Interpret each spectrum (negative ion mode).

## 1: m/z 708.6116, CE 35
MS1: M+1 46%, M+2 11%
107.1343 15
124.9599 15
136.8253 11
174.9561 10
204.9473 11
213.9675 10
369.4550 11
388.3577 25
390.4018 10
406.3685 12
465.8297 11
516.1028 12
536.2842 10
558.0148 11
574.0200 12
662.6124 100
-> A weak lead: Cer 42:2;O3, C42H81NO4, [M+HCOO]-. This scan alone may not settle the call. RT 409 s.
Peak assignments: m/z 388.3577 C26H46NO-; m/z 406.3685 C26H48NO2-; m/z 662.6124 C42H80NO4- loss of CH2O2

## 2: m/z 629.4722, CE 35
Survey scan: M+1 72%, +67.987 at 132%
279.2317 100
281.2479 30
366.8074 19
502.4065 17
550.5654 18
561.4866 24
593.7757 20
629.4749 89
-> Ion formula probably C37H66NaO6-. This ion alone may not settle the call. RT 419 s.
Peak assignments: m/z 281.2479 C18H33O2-; m/z 629.4749 precursor

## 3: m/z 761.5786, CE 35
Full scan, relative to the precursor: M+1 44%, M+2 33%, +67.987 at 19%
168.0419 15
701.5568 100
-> Likely the lipid PE-Cer 37:1;O2 (C39H79N2O6P, [M+CH3COO]-). RT 421 s.
Peak assignments: m/z 168.0419 C4H11NO4P-; m/z 701.5568 C39H78N2O6P- loss of C2H4O2

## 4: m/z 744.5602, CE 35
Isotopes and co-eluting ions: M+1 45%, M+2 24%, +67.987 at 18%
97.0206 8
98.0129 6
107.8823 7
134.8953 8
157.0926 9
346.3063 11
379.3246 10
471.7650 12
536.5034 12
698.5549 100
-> Composition C41H78NO10-; not identified further. Likely class: Sphingolipids. This scan alone may not settle the call. RT 413 s.
Peak assignments: m/z 536.5034 C34H66NO3-; m/z 698.5549 C40H76NO8- loss of CH2O2

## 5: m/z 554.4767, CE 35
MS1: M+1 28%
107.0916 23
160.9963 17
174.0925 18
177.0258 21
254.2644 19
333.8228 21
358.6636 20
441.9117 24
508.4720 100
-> Ion formula probably C33H64NO5-. Some main peaks are unassigned, so the spectrum may be mixed. RT 413 s.

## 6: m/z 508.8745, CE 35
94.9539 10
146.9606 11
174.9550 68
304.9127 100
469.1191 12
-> Reads as inorganic or metal-containing ion. The spectrum may be mixed. RT 421 s.

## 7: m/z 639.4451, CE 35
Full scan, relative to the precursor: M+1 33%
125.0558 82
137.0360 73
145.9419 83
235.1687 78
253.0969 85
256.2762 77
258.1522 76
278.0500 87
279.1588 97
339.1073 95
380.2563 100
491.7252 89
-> Ion formula probably C36H63O9-. This scan alone may not settle the call. Some main peaks are unassigned, so the spectrum may be mixed. RT 420 s.

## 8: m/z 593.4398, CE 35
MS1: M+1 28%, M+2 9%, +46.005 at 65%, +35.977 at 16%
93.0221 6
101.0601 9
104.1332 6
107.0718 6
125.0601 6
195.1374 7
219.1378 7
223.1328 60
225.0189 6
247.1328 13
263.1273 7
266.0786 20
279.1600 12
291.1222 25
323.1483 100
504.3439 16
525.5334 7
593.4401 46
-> Ion formula probably C35H61O7-. RT 414 s.
Peak assignments: m/z 101.0601 C5H9O2-; m/z 107.0718 C4H11O3-; m/z 125.0601 C7H9O2-; m/z 195.1374 C12H19O2-; m/z 219.1378 C14H19O2-; m/z 223.1328 C13H19O3-; m/z 247.1328 C15H19O3-; m/z 263.1273 C15H19O4-; m/z 279.1600 C16H23O4-; m/z 291.1222 C16H19O5-; m/z 323.1483 C17H23O6-; m/z 593.4401 precursor

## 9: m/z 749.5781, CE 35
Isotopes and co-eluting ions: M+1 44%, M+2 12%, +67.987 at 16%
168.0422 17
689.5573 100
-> Likely the lipid SM 34:0;O2 (C39H81N2O6P, [M+HCOO]-). RT 411 s.
Peak assignments: m/z 168.0422 C4H11NO4P-; m/z 689.5573 C38H78N2O6P- loss of C2H4O2

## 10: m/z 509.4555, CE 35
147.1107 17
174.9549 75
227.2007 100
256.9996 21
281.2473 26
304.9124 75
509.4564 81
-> Composition C32H61O4-; not identified further. The spectrum may be mixed. RT 410 s.

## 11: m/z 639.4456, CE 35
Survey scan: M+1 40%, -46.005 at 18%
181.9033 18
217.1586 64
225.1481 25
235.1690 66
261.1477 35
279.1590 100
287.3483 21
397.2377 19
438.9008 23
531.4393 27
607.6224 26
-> Ion formula probably C36H63O9-. RT 417 s.
Peak assignments: m/z 217.1586 C15H21O-; m/z 225.1481 C13H21O3-; m/z 235.1690 C15H23O2-; m/z 261.1477 C16H21O3-; m/z 279.1590 C16H23O4-; m/z 531.4393 C34H59O4-

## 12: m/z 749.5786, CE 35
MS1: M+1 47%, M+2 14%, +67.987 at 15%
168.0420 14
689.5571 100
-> Likely the lipid PE-Cer 36:0;O2 (C38H79N2O6P, [M+CH3COO]-). RT 414 s.
Peak assignments: m/z 168.0420 C4H11NO4P-; m/z 689.5571 C38H78N2O6P- loss of C2H4O2

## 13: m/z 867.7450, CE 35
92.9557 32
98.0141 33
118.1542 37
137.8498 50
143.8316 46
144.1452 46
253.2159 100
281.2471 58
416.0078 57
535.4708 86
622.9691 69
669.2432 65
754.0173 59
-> Ion formula probably C56H99O6-. Some main peaks are unassigned, so the spectrum may be mixed. RT 415 s.

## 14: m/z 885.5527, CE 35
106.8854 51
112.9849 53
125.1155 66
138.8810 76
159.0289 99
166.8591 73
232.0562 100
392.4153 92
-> Ion formula probably C47H82O13P-. This scan alone may not settle the call. Some main peaks are unassigned, so the spectrum may be mixed. RT 415 s.

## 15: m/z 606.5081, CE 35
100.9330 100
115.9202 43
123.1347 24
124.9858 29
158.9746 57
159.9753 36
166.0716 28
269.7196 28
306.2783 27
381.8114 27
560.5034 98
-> Composition C37H68NO5-; not identified further. Some main peaks are unassigned, so the spectrum may be mixed. RT 419 s.

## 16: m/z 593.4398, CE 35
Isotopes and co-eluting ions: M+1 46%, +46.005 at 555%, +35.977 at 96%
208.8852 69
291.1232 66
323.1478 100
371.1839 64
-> Ion formula probably C35H61O7-. This scan alone may not settle the call. RT 418 s.
Peak assignments: m/z 291.1232 C16H19O5-; m/z 323.1478 C17H23O6-

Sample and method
Sample origin: Homo sapiens
MS platform: Obitrap ID-X Tribrid
Study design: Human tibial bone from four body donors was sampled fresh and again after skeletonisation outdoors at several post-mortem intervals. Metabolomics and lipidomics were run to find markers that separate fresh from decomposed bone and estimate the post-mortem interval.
Run details: decomposition stage: Skeletonised; method: HILIC, negative ESI, metabolomics; time: 790 days post-mortem; clinical group: deceased body donor; material: tibial bone
Title: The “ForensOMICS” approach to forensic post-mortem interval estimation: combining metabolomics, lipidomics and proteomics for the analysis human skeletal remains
